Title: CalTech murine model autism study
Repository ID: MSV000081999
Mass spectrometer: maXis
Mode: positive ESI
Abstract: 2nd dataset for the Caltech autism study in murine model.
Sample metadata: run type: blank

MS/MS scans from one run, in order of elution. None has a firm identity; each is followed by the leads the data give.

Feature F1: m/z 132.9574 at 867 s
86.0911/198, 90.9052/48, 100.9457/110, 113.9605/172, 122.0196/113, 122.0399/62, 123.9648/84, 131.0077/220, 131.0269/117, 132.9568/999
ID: Reads as iron adduct ion (FeC2H5O3+). This scan alone may not settle the call.

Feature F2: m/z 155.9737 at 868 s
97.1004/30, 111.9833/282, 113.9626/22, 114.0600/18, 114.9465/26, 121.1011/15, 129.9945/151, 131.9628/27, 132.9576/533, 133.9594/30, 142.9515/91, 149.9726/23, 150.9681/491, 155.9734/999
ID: Likely inorganic or metal-containing ion.

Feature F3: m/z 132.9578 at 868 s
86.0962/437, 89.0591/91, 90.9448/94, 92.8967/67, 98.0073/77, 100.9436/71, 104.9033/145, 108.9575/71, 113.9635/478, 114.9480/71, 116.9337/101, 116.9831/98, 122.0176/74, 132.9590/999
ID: Reads as iron adduct ion (FeC2H5O3+). This scan alone may not settle the call.

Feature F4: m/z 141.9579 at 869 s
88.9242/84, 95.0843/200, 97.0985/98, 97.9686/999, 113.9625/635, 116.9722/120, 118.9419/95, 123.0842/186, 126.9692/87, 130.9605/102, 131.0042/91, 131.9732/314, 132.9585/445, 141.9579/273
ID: Likely inorganic or metal-containing ion.

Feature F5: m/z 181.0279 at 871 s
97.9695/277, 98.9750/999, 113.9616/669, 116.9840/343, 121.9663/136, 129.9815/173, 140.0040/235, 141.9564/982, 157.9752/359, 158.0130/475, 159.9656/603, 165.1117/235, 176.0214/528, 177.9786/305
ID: Likely inorganic or metal-containing ion.

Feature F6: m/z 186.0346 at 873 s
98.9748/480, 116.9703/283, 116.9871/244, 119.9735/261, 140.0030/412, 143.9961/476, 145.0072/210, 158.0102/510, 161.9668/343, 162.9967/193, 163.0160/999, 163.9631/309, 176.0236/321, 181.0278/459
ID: No confident formula. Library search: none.

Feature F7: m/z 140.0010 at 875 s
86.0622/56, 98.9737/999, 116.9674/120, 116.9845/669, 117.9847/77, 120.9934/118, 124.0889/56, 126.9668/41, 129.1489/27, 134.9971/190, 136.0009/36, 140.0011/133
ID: Likely inorganic or metal-containing ion.

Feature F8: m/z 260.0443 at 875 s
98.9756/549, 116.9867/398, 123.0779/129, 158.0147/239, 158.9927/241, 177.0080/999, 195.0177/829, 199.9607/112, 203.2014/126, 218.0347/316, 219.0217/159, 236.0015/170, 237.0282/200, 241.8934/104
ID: Reads as calcium adduct ion (CaC8H14NO6+). This scan alone may not settle the call.

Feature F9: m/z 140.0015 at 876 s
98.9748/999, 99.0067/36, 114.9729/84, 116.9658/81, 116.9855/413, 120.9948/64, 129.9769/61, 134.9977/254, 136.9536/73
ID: Likely inorganic or metal-containing ion.

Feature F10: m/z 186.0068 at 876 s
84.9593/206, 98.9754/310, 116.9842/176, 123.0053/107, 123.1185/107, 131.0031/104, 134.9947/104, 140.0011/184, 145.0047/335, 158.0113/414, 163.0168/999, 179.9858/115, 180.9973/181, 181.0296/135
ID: Neutral losses: CO to 158.0113, CH2O2 to 140.0011. No confident formula. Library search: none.

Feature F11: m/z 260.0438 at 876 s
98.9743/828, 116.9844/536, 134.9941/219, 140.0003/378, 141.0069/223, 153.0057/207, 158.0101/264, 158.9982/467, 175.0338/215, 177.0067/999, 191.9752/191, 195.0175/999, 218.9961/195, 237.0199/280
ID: Reads as calcium adduct ion (CaC8H14NO6+). This scan alone may not settle the call.

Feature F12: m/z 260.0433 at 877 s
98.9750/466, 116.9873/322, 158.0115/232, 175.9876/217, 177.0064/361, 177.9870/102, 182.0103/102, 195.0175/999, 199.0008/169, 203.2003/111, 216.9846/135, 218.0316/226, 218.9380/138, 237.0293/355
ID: Reads as calcium adduct ion (CaC8H14NO6+). This scan alone may not settle the call.

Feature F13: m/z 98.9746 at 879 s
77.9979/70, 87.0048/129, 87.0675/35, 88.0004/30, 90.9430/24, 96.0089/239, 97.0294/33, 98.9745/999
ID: No confident formula. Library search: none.

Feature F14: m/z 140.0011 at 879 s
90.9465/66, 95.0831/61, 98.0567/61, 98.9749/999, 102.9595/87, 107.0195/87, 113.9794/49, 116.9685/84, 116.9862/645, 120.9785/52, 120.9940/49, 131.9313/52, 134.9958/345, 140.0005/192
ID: Likely inorganic or metal-containing ion.

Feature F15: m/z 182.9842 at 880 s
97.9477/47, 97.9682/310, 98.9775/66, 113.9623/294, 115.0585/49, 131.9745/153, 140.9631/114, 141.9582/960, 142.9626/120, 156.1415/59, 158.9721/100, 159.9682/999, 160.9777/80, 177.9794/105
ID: Likely inorganic or metal-containing ion.

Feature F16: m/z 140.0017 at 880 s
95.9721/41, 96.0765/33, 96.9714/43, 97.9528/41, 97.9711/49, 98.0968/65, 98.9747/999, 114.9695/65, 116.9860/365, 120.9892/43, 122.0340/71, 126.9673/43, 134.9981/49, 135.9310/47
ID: Likely inorganic or metal-containing ion.

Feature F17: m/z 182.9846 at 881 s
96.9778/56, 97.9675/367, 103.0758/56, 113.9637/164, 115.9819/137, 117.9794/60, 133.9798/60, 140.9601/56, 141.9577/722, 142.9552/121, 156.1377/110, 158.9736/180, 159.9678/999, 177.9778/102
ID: Likely inorganic or metal-containing ion.

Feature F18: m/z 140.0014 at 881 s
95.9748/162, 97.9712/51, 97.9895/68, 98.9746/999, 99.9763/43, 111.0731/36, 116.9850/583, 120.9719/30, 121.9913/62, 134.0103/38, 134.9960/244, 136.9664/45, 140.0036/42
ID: Likely inorganic or metal-containing ion.

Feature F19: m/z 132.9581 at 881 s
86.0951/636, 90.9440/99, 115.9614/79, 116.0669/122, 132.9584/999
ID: Reads as iron adduct ion (FeC2H5O3+). This scan alone may not settle the call.

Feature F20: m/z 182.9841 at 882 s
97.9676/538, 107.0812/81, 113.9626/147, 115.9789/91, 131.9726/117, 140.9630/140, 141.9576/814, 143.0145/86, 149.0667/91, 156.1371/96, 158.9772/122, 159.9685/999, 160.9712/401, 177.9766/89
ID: Likely inorganic or metal-containing ion.

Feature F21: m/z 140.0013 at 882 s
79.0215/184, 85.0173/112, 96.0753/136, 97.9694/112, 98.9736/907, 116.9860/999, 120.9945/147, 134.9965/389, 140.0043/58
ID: Likely inorganic or metal-containing ion.

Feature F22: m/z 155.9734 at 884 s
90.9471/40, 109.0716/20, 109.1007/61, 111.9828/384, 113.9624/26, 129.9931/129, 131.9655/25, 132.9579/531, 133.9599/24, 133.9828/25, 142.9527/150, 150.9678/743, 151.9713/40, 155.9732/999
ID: Likely inorganic or metal-containing ion.

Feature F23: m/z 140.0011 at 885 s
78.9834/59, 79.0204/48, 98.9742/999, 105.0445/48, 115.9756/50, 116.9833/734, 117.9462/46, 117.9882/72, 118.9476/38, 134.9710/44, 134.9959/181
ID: Likely inorganic or metal-containing ion.

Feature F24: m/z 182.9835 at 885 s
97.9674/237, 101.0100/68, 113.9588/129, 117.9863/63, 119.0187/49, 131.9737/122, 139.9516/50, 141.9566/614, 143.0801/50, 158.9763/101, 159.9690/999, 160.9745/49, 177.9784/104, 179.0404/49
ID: Likely inorganic or metal-containing ion.

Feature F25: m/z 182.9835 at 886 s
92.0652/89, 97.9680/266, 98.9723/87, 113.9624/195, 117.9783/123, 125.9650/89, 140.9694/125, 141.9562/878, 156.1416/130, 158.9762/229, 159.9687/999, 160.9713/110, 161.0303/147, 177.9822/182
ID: Likely inorganic or metal-containing ion.

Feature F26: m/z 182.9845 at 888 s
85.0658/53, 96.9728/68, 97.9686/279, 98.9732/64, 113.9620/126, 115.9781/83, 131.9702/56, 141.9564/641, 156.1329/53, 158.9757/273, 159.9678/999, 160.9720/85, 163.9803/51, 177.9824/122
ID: Likely inorganic or metal-containing ion.

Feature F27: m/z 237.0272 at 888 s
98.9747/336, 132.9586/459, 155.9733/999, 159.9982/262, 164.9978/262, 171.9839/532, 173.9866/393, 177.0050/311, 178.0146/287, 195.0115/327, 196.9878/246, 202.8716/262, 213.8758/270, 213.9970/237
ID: Neutral losses: C2H4O2 to 177.0050. No confident formula. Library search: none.

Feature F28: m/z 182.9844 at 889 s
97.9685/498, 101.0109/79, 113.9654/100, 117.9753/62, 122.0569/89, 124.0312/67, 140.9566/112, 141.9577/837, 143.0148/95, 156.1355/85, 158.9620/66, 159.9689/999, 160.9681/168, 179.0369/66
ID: Likely inorganic or metal-containing ion.

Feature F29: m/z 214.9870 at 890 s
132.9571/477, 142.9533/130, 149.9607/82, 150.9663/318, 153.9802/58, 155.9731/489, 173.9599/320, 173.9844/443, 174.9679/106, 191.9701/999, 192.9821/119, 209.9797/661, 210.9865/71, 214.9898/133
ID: Likely inorganic or metal-containing ion.
